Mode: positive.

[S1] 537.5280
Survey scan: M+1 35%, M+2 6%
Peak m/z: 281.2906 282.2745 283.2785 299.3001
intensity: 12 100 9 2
The ion is C34H69N2O2+. A better scan would help confirm this. Much of the strong signal is not assigned to this ion. It comes off at 14.4 min. Energy setting: 41.

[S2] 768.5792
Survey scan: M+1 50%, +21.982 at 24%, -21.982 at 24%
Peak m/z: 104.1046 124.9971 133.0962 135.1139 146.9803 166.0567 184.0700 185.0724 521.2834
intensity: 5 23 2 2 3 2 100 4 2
Tentative composition C44H81NO7P+. The selected precursor is its M+2 isotope peak. It comes off at 14.4 min. Energy setting: 59.

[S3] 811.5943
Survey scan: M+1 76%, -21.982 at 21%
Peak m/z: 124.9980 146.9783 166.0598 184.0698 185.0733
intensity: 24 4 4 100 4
Tentative composition C46H85NO8P+. The selected precursor is its M+1 isotope peak. It comes off at 14.4 min. Energy setting: 62.

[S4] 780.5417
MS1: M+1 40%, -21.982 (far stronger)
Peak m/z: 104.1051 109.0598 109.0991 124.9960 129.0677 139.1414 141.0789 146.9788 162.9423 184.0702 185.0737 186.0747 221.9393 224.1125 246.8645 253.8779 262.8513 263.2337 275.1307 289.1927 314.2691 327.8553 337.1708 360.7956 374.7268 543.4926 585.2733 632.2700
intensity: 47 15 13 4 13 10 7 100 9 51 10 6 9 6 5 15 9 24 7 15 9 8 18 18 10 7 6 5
Tentative composition C42H80NNaO8P+. Another ion of the same compound would help confirm this. It comes off at 14.5 min. Energy setting: 60.

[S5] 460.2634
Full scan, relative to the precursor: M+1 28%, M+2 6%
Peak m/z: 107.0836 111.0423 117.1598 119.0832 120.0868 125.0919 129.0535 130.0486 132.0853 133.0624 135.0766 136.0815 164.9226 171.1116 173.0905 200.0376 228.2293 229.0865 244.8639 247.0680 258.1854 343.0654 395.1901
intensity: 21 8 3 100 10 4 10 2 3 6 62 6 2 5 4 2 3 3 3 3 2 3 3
The ion is C26H38NO6+. A better scan would help confirm this. Much of the strong signal is not assigned to this ion. It comes off at 14.5 min. Energy setting: 34.

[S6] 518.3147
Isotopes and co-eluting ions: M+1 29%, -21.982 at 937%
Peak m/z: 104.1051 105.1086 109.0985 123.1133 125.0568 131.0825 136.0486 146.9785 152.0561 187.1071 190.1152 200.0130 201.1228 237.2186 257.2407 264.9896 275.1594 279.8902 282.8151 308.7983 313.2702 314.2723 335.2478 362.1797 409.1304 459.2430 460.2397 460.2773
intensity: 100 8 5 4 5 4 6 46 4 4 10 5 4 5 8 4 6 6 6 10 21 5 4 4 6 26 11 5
Tentative composition C24H50NNaO7P+. A better scan would help confirm this. Much of the strong signal is not assigned to this ion. It comes off at 14.5 min. Energy setting: 39.

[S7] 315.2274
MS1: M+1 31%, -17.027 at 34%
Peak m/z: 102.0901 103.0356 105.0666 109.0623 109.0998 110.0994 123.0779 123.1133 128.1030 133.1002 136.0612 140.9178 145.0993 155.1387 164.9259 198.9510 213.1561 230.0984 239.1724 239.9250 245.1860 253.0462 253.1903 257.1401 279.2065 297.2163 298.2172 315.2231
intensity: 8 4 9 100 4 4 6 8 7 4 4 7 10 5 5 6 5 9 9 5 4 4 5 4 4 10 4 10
ion: - - - [C5H10NaO+] [C8H13+] - [C6H12NaO+] - - - - - [C11H13+] - - - - - - - [C15H26NaO+ (loss of C4H6O)] - - - - [C19H30NaO+ (loss of H2O)] - [C19H32NaO2+ precursor]
Tentative composition C19H32NaO2+. Estimated probability 0.66. It comes off at 14.5 min. Energy setting: 23.

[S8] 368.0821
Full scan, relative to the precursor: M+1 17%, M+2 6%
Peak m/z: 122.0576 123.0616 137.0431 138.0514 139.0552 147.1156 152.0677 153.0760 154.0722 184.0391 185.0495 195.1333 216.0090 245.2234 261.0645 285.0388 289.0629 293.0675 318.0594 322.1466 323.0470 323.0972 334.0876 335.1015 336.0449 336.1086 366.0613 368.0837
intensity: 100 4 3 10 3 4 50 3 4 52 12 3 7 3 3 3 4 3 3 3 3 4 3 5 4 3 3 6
Not annotated. It comes off at 14.6 min. Energy setting: 27.

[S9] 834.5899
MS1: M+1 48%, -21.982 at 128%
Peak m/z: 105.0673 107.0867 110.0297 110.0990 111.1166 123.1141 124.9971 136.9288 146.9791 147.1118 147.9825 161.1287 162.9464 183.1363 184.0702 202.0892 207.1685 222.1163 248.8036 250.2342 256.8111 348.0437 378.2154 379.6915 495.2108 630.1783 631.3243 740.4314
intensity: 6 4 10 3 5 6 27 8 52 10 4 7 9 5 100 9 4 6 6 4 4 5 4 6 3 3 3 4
Tentative composition C48H85NO8P+. A better scan would help confirm this. It comes off at 14.6 min. Energy setting: 64.3.

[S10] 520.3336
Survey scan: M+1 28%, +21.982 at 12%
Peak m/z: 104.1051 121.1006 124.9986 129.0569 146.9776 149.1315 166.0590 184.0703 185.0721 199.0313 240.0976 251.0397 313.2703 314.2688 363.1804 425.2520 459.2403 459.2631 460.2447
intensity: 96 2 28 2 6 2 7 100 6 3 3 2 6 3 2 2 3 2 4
Tentative composition C26H51NO7P+. A better scan would help confirm this. It comes off at 14.7 min. Energy setting: 39.

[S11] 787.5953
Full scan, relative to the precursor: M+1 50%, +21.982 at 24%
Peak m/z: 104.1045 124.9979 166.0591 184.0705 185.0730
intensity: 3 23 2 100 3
Tentative composition C44H85NO8P+. The selected precursor is its M+1 isotope peak. Estimated probability 0.84. It comes off at 14.7 min. Energy setting: 61.

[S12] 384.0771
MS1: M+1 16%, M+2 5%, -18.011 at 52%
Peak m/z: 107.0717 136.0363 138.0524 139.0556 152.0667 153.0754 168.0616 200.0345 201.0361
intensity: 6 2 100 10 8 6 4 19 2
ion: - - [C5H6N4O+•] - - [C6H9N4O+] - - -
Tentative composition C14H18N5O4S2+. The call may need more than this one scan. Estimated probability 0.70. It comes off at 15.0 min. Energy setting: 28.

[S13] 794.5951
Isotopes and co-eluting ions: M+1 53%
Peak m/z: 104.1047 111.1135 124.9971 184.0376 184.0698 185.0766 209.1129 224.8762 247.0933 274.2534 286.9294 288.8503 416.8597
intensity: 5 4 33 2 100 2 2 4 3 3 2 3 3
Tentative composition C46H85NO7P+. Another ion of the same compound would help confirm this. It comes off at 15.0 min. Energy setting: 61.1.

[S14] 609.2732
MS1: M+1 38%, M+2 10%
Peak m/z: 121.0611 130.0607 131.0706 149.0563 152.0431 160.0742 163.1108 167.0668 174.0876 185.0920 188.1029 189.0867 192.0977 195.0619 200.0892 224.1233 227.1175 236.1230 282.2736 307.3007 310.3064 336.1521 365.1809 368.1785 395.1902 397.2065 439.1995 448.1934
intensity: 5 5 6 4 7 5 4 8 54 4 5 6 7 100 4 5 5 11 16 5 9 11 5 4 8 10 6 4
The ion is C33H41N2O9+. It comes off at 15.0 min. Energy setting: 46.

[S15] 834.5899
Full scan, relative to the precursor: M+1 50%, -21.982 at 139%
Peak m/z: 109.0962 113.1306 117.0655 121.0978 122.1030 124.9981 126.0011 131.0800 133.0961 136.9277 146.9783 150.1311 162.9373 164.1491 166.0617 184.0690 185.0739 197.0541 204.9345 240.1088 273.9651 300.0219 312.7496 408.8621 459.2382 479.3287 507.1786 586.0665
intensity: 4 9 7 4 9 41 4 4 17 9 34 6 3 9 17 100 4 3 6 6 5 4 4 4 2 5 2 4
ion: - [C8H17+] - - - - - - - - - - - - - - - - - - - - - - - - - -
Tentative composition C46H86NNaO8P+. Class: Glycerophospholipids. Another ion of the same compound would help confirm this. Estimated probability 0.86. It comes off at 15.0 min. Energy setting: 64.3.

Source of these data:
Source: Homo sapiens
Instrument: Agilent 6550 QTOF
Material: follicular fluid
Clinical group: unexplained infertility
Method: RPLC positive mode
Sample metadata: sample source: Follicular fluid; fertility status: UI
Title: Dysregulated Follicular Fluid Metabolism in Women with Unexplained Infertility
